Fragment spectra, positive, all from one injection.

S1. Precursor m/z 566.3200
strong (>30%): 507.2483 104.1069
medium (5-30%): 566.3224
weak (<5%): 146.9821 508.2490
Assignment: Probably LPC 20:4, C28H50NO7P, as [M+Na]+. Confidence 0.89. RT 6.7 min.
Peak formulas, by exact mass: m/z 566.3224 C28H50NNaO7P+ precursor | m/z 507.2483 C25H41NaO7P+ (loss of C3H9N) | m/z 146.9821 C2H5NaO4P+ | m/z 104.1069 C5H14NO+

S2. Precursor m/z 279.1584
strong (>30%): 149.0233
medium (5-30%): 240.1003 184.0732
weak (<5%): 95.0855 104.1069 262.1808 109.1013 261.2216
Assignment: [M+H]+ of C16H22O4; a weak lead is Dibutyl phthalate, CCCCOC(=O)c1ccccc1C(=O)OCCCC or something close to it. Class: Benzene and substituted derivatives. Confidence 0.51. RT 6.9 min.
Ranked candidates for C16H22O4 [M+H]+: Dibutyl phthalate, CCCCOC(=O)c1ccccc1C(=O)OCCCC 0.51 | Diisobutyl phthalate, CC(C)COC(=O)c1ccccc1C(=O)OCC(C)C 0.07 | MEHP, CCCCC(CC)COC(=O)c1ccccc1C(=O)O 0.05 | not listed 0.37
Peak formulas, by exact mass: m/z 149.0233 C8H5O3+ | m/z 95.0855 C7H11+

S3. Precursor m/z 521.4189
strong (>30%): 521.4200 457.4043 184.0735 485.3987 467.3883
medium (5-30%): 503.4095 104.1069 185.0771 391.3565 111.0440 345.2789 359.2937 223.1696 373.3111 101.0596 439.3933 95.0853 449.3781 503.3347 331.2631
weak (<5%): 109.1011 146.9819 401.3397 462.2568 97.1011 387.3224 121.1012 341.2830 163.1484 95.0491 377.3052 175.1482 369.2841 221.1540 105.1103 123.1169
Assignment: Losses from the precursor: H2O to 503.4095, 2 H2O to 485.3987, 3 H2O to 467.3883, CH2O2 + H2O to 457.4043. Small ions: 121.1012 C9H13+, 109.1011 C8H13+, 104.1069 C5H14NO+, 97.1011 C7H13+, 95.0853 C7H11+. RT 7.2 min.

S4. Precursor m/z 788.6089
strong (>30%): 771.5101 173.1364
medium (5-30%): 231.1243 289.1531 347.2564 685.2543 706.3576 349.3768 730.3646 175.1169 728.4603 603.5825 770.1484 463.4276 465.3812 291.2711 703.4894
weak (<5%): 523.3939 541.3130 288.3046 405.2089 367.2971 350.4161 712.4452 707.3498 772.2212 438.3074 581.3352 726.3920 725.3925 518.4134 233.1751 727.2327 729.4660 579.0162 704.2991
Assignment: Ion formula probably C40H86NO13+. A better scan would help confirm this. Some main peaks are unassigned, so the spectrum may be mixed. RT 7.1 min.

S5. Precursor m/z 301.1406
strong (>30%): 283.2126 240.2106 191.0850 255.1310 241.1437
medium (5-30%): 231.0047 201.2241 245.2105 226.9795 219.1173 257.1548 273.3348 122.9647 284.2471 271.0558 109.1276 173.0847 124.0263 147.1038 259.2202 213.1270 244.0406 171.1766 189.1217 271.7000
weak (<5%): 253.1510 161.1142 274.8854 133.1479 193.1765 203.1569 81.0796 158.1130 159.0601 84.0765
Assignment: Ion formula C16H22NaO4+; adduct and structure open. This ion alone may not settle the call. Some main peaks are unassigned, so the spectrum may be mixed. RT 6.5 min.

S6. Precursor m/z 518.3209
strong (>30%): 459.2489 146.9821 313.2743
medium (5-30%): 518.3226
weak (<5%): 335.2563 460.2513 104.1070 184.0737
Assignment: Tentatively the lipid LPC 16:0 (C24H50NO7P, [M+Na]+). Confidence 0.64. RT 7.2 min.
Peak formulas, by exact mass: m/z 518.3226 C24H50NNaO7P+ precursor | m/z 459.2489 C21H41NaO7P+ (loss of C3H9N) | m/z 313.2743 C19H37O3+ | m/z 146.9821 C2H5NaO4P+

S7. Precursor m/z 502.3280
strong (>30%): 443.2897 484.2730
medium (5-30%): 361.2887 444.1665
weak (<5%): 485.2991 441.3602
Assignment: Ion formula probably C26H49NO6P+. A better scan would help confirm this. RT 6.9 min.

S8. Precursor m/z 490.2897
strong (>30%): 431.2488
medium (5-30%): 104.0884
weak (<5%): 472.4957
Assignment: Ion formula C22H46NNaO7P+; adduct and structure open. A better scan would help confirm this. Some main peaks are unassigned, so the spectrum may be mixed. RT 6.3 min.

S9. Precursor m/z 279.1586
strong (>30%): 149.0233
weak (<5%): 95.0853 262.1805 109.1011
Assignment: [M+H]+ of C16H22O4; a weak lead is Dibutyl phthalate, CCCCOC(=O)c1ccccc1C(=O)OCCCC or something close to it. Confidence 0.52. RT 6.5 min.
Ranked candidates for C16H22O4 [M+H]+: Dibutyl phthalate, CCCCOC(=O)c1ccccc1C(=O)OCCCC 0.52 | Diisobutyl phthalate, CC(C)COC(=O)c1ccccc1C(=O)OCC(C)C 0.07 | MEHP, CCCCC(CC)COC(=O)c1ccccc1C(=O)O 0.05 | not listed 0.36
Peak formulas, by exact mass: m/z 149.0233 C8H5O3+ | m/z 95.0853 C7H11+

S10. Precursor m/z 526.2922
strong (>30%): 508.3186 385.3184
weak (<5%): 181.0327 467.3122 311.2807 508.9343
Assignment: Ion formula probably C30H36N7O2+. A better scan would help confirm this. Some main peaks are unassigned, so the spectrum may be mixed. RT 6.7 min.

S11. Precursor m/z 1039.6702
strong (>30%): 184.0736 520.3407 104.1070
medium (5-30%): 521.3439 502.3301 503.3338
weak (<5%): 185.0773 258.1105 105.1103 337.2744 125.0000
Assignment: Ion formula probably C52H101N2O14P2+. Class: Glycerophospholipids. Confidence 0.84. RT 6.8 min.
Peak formulas, by exact mass: m/z 184.0736 C5H15NO4P+ | m/z 104.1070 C5H14NO+

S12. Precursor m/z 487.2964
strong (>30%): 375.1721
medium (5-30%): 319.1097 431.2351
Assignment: Tentatively CC(C)(C)c1cc2c(c(C(C)(C)C)c1)OP(=O)(O)Oc1c(cc(C(C)(C)C)cc1C(C)(C)C)C2 (C29H43O4P, [M+H]+). Class: Organic phosphoric acids and derivatives. Confidence 0.54. RT 6.2 min.
Ranked candidates for C29H43O4P [M+H]+: CC(C)(C)c1cc2c(c(C(C)(C)C)c1)OP(=O)(O)Oc1c(cc(C(C)(C)C)cc1C(C)(C)C)C2 0.54 | CC(C)(C)c1ccc2c(C(C)(C)C)c1Cc1c(C(C)(C)C)ccc(c1C(C)(C)C)OP(=O)(O)O2 0.04 | COP1(=O)Oc2c(cc(C(C)(C)C)cc2C(C)(C)C)-c2cc(C(C)(C)C)cc(C(C)(C)C)c2O1 0.04 | CC(C)(C)c1cc2c(c(C(C)(C)C)c1)Cc1c(cc(C(C)(C)C)cc1C(C)(C)C)OP(=O)(O)O2 0.04 | not listed 0.34
Peak formulas, by exact mass: m/z 431.2351 C25H36O4P+ (loss of C4H8) | m/z 375.1721 C21H28O4P+ | m/z 319.1097 C17H20O4P+

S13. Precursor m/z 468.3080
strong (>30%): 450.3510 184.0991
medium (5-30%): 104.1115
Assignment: Ion formula probably C22H47NO7P+. Some main peaks are unassigned, so the spectrum may be mixed. RT 6.2 min.

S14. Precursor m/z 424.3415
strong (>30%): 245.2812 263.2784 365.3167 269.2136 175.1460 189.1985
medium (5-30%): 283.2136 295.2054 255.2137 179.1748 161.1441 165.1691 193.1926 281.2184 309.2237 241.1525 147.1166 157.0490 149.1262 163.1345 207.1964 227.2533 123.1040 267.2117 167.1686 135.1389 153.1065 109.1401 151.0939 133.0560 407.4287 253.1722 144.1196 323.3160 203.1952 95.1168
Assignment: Ion formula probably C25H46NO4+. RT 6.6 min.

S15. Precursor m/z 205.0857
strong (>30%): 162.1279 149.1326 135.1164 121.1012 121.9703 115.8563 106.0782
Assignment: Ion formula probably C12H13O3+. A better scan would help confirm this. RT 6.7 min.

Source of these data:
Sample origin: Homo sapiens
Mass spectrometer: LTQ Velos ETD
Clinical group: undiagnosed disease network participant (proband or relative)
Method: LC-MS/MS lipidomics, positive mode
Material: blood plasma
Study: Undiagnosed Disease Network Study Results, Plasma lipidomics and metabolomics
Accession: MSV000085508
